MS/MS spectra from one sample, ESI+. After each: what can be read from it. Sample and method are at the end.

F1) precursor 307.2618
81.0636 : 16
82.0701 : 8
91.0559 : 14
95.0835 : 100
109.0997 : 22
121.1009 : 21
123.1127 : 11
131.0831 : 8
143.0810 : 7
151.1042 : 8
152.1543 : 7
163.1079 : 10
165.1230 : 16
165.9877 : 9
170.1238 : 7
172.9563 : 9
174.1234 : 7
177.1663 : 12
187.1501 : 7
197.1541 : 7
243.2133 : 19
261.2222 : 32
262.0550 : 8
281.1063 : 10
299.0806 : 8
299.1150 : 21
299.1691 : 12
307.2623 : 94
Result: The ion is C20H35O2+. Much of the strong signal is not assigned to this ion. Observed at 9.2 min.

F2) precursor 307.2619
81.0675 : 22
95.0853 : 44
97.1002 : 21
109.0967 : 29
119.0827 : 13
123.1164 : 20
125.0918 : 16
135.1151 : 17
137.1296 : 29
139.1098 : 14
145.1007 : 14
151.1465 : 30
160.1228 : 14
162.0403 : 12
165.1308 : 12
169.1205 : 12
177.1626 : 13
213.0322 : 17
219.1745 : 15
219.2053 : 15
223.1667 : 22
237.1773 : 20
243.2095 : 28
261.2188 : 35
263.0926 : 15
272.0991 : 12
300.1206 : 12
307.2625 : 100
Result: Tentatively the lipid FA 18:3 ethyl ester (C20H34O2, [M+H]+). Observed at 9.2 min.

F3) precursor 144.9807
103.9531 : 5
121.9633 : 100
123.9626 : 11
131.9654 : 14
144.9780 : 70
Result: Reads as inorganic or metal-containing ion. Observed at 9.3 min.

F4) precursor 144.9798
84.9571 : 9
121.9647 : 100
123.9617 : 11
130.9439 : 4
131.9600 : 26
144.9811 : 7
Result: Reads as inorganic or metal-containing ion. A better scan would help confirm this. Observed at 9.3 min.

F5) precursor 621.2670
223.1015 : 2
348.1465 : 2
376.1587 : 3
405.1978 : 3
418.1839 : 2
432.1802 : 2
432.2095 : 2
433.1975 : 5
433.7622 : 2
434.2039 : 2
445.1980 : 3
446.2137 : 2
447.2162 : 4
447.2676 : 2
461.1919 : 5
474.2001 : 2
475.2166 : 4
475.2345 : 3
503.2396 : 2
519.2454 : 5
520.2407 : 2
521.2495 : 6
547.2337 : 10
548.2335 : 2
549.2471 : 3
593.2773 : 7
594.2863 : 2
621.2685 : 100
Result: Mass differences fit C8H13NO5 to 418.1839. Observed at 9.3 min.

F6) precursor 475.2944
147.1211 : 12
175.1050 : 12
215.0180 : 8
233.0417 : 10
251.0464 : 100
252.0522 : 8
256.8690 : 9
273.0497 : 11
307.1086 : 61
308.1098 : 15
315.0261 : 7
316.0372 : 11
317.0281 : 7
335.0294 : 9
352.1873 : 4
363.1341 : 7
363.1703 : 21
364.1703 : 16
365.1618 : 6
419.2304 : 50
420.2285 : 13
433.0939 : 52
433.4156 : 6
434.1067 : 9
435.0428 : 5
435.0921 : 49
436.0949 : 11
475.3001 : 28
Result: Tentatively bis(2,4-ditert-butylphenyl) hydrogen phosphate, CC(C)(C)c1ccc(OP(=O)(O)Oc2ccc(C(C)(C)C)cc2C(C)(C)C)c(C(C)(C)C)c1 (C28H43O4P, [M+H]+). A better scan would help confirm this. Observed at 9.3 min.
Assigned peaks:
- 475.3001: precursor
- 419.2304: C24H36O4P+ loss of C4H8
- 363.1703: C20H28O4P+ loss of C8H16
- 307.1086: C16H20O4P+ loss of C12H24
Ranked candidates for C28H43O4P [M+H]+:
- bis(2,4-ditert-butylphenyl) hydrogen phosphate, CC(C)(C)c1ccc(OP(=O)(O)Oc2ccc(C(C)(C)C)cc2C(C)(C)C)c(C(C)(C)C)c1 (0.53)
- bis(3,5-ditert-butylphenyl) hydrogen phosphate, CC(C)(C)c1cc(OP(=O)(O)Oc2cc(C(C)(C)C)cc(C(C)(C)C)c2)cc(C(C)(C)C)c1 (0.03)
- other (0.44)

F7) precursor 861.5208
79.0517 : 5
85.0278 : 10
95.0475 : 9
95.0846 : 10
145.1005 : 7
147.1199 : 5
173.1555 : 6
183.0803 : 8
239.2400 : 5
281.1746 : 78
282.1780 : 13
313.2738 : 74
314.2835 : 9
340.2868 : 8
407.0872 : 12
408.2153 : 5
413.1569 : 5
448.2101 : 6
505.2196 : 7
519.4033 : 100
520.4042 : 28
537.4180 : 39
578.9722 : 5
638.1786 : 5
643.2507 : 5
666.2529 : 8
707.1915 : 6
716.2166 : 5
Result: Mass differences fit C12H20O10 to 537.4180. Observed at 9.3 min.

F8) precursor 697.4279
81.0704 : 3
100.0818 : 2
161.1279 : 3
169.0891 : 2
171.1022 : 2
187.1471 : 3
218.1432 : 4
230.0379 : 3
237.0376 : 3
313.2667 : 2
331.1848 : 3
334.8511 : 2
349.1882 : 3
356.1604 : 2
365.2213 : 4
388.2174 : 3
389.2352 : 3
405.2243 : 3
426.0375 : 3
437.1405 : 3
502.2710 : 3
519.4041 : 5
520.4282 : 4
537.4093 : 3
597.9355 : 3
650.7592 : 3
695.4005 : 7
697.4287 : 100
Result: Ion formula probably C39H62NaO9+. Observed at 9.4 min.

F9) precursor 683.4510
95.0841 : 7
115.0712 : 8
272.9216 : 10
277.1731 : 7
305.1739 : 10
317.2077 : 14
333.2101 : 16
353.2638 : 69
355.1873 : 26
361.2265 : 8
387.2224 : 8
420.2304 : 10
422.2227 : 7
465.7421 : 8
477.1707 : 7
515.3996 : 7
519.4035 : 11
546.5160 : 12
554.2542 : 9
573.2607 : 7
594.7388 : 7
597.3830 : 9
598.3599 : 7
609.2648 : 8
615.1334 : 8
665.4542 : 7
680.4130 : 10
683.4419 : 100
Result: Ion formula probably C39H64NaO8+. A better scan would help confirm this. Observed at 9.4 min.

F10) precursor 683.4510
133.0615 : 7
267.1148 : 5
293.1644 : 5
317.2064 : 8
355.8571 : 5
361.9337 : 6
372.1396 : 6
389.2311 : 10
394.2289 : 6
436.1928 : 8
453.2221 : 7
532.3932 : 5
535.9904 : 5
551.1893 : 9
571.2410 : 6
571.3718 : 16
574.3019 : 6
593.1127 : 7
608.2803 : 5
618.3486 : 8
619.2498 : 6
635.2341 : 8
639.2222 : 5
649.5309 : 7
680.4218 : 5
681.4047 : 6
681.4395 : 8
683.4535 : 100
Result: Ion formula probably C39H64NaO8+. A better scan would help confirm this. Observed at 9.5 min.

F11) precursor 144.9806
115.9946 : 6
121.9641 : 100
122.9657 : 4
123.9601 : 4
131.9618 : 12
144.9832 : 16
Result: Ion formula probably C2H7ClO3P+. A better scan would help confirm this. Much of the strong signal is not assigned to this ion. Observed at 9.5 min.

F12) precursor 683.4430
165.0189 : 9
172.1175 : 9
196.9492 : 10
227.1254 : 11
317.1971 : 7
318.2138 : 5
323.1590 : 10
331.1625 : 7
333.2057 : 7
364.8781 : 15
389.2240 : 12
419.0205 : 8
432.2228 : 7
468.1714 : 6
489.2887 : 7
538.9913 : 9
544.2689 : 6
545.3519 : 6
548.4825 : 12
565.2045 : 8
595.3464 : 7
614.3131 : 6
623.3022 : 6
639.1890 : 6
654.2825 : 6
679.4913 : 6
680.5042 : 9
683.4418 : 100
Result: Ion formula probably C39H64NaO8+. A better scan would help confirm this. Observed at 9.5 min.

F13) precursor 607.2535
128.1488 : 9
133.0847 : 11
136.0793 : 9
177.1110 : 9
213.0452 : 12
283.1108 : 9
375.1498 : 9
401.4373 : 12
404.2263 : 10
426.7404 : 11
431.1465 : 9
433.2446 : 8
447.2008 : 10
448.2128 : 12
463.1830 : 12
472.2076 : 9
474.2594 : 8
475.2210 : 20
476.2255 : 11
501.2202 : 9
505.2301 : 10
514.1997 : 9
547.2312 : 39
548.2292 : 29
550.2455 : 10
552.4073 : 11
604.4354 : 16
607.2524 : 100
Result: Ion formula probably C32H40NaO10+. A better scan would help confirm this. Observed at 9.5 min.

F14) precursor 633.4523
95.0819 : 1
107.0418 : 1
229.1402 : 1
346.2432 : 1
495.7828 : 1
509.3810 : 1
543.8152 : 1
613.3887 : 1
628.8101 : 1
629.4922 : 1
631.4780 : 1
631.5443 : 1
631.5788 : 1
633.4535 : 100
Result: Ion formula probably C32H66NaO10+. Another ion of the same compound would help confirm this. Observed at 9.5 min.

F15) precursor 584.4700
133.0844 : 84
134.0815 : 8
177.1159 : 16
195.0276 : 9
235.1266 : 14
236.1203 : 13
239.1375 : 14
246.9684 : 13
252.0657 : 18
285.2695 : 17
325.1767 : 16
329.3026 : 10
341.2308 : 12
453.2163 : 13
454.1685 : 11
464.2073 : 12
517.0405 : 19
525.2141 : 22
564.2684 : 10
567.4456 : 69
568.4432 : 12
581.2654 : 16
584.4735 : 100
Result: Ion formula probably C30H66NO9+. A better scan would help confirm this. Observed at 9.6 min.

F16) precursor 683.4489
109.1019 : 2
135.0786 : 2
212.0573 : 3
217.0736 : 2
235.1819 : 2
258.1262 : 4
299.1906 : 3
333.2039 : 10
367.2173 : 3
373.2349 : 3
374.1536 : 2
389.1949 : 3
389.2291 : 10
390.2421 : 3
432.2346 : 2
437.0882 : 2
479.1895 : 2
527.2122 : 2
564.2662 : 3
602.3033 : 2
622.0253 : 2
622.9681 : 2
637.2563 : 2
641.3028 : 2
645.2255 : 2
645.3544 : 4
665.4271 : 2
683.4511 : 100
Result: Ion formula probably C39H64NaO8+. Observed at 9.6 min.

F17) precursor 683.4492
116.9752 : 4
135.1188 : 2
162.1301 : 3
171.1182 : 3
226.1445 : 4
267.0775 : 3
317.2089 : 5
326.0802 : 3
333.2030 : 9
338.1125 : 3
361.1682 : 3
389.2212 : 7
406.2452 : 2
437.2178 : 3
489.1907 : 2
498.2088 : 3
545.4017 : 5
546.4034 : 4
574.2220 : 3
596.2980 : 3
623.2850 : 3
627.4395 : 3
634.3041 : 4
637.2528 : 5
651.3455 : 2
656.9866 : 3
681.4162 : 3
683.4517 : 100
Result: Ion formula probably C39H64NaO8+. A better scan would help confirm this. Observed at 9.6 min.

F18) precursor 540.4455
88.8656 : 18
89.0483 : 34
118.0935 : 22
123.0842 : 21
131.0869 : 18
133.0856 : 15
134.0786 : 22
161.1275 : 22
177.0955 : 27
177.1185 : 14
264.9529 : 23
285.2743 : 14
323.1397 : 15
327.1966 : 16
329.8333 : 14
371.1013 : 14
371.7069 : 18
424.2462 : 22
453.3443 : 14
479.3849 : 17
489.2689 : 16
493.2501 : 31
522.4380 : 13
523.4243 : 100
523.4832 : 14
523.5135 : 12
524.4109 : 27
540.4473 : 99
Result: Ion formula probably C28H62NO8+. A better scan would help confirm this. Observed at 9.6 min.

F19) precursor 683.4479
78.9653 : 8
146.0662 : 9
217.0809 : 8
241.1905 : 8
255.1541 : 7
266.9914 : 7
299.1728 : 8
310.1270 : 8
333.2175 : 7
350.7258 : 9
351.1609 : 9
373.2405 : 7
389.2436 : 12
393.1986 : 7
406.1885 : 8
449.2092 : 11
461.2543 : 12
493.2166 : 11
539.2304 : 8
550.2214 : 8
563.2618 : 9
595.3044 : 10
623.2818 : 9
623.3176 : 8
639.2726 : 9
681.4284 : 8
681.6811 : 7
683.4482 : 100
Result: Ion formula probably C39H64NaO8+. A better scan would help confirm this. Observed at 9.6 min.

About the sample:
Organism or sample type: Citrus sinensis
Mass spectrometer: maXis 4G
Run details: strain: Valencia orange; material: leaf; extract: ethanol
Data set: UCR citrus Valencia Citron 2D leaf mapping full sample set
